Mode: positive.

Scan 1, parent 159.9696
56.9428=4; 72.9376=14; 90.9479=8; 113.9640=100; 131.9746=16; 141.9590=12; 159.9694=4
Likely inorganic or metal-containing ion. Retention time: 0.0 min.

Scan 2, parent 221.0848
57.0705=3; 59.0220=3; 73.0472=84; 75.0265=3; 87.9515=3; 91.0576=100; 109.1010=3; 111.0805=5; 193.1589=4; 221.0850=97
Likely metal adduct ion. A better scan would help confirm this. Retention time: 0.1 min.

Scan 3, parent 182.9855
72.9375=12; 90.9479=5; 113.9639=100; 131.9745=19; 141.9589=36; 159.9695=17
Likely inorganic or metal-containing ion. Retention time: 0.3 min.

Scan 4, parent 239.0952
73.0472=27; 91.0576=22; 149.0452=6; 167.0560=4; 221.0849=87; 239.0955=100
Likely siloxane background ion. Retention time: 0.3 min.

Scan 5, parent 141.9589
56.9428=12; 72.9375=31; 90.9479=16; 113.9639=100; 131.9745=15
Likely inorganic or metal-containing ion. Retention time: 0.3 min.

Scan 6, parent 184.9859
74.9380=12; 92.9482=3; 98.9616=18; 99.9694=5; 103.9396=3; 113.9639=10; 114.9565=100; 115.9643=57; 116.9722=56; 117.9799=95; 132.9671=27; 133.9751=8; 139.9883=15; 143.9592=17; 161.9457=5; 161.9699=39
Likely inorganic or metal-containing ion. Retention time: 0.3 min.

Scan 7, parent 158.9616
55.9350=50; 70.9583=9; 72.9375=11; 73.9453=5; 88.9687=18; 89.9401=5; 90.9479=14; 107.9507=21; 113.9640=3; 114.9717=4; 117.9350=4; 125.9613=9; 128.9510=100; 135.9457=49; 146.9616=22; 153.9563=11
Likely inorganic or metal-containing ion. Retention time: 0.5 min.

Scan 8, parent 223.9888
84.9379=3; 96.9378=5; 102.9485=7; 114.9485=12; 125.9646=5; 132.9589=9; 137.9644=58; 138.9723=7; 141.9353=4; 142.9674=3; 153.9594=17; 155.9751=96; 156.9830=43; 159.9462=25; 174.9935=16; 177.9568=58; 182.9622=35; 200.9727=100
Likely inorganic or metal-containing ion. Retention time: 0.6 min.

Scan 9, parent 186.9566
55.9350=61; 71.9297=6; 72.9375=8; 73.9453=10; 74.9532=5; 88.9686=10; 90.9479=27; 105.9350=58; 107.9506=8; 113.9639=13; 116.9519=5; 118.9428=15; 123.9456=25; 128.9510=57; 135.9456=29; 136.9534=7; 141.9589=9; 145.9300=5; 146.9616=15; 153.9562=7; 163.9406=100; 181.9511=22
Likely inorganic or metal-containing ion. Retention time: 0.6 min.

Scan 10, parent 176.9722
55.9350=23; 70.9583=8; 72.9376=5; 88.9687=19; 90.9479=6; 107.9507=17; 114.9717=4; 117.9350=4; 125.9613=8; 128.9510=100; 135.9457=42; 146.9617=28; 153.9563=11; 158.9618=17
Likely inorganic or metal-containing ion. Retention time: 0.6 min.

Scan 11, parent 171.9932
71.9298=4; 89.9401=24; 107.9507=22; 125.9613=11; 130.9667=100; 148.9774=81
Likely inorganic or metal-containing ion. Retention time: 0.6 min.

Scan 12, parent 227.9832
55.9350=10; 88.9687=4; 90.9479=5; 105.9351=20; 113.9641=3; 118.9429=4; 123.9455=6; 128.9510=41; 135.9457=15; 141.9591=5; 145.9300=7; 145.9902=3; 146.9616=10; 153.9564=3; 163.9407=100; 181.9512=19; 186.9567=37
Likely inorganic or metal-containing ion. Retention time: 0.6 min.

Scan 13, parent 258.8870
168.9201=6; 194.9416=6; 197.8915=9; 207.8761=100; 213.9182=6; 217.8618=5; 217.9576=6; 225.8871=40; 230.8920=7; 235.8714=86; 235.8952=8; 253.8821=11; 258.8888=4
Reads as iron adduct ion (Fe2C4H5NO5+). Retention time: 0.6 min.

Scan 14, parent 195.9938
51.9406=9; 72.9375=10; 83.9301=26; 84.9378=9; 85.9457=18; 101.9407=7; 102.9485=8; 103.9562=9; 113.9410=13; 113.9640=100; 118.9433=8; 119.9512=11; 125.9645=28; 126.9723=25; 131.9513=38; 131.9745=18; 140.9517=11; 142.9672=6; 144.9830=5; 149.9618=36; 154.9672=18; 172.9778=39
Likely inorganic or metal-containing ion. Retention time: 0.6 min.

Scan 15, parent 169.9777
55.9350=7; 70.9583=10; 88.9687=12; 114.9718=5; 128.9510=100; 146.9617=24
Likely inorganic or metal-containing ion. Retention time: 0.6 min.

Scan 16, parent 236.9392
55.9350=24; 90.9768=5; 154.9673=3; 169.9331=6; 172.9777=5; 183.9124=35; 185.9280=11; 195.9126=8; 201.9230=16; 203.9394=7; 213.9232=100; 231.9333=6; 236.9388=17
Likely inorganic or metal-containing ion. Retention time: 0.6 min.

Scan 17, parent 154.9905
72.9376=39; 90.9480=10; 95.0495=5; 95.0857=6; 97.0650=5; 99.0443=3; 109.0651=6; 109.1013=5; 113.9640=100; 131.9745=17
Likely inorganic or metal-containing ion. Retention time: 0.7 min.

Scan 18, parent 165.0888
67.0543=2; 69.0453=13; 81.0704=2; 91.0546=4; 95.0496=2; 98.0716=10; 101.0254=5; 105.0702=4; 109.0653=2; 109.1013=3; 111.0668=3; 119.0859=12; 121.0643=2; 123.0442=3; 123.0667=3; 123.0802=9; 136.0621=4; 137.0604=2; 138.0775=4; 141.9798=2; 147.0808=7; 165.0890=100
Composition C6H9N6+; not identified further. A better scan would help confirm this. Retention time: 0.7 min.

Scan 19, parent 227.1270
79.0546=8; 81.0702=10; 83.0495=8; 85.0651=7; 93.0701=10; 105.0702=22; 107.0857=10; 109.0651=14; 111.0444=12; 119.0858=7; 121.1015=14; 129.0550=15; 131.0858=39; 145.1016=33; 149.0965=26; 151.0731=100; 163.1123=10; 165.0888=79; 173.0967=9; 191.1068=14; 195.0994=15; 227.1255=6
Best ion formula, uncertain: C10H20NaO4+. The call may need more than this one scan. Retention time: 0.7 min.
Annotated peaks: 79.0546: C6H7+ (loss of C4H13NaO4); 81.0702: C6H9+ (loss of C4H11NaO4); 83.0495: C5H7O+ (loss of C5H13NaO3); 85.0651: C5H9O+ (loss of C5H11NaO3); 93.0701: C7H9+ (loss of C3H11NaO4); 105.0702: C8H9+ (loss of C2H11NaO4); 107.0857: C8H11+ (loss of C2H9NaO4); 109.0651: C7H9O+ (loss of C3H11NaO3); 111.0444: C6H7O2+ (loss of C4H13NaO2); 119.0858: C9H11+ (loss of CH9NaO4); 121.1015: C9H13+ (loss of CH7NaO4); 129.0550: C6H9O3+ (loss of C4H11NaO); 131.0858: C10H11+ (loss of H9NaO4); 149.0965: C10H13O+ (loss of H7NaO3); 151.0731: C7H12NaO2+ (loss of C3H8O2); 165.0888: C8H14NaO2+ (loss of C2H6O2); 195.0994: C9H16NaO3+ (loss of CH4O); 227.1255: C10H20NaO4+ precursor

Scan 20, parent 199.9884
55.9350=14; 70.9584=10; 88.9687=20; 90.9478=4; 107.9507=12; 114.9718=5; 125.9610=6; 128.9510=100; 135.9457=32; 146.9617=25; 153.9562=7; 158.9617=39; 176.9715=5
Likely inorganic or metal-containing ion. Retention time: 0.9 min.

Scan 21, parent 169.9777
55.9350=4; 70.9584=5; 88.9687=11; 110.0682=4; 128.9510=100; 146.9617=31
Likely inorganic or metal-containing ion. Retention time: 0.9 min.

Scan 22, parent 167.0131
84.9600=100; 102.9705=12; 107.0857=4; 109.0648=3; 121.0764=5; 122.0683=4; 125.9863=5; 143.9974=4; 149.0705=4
Reads as calcium adduct ion (CaC5H7N2O2+). Retention time: 0.9 min.

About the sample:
Source given for the study: AH 48
Mass spectrometer: Q Exactive
Dataset: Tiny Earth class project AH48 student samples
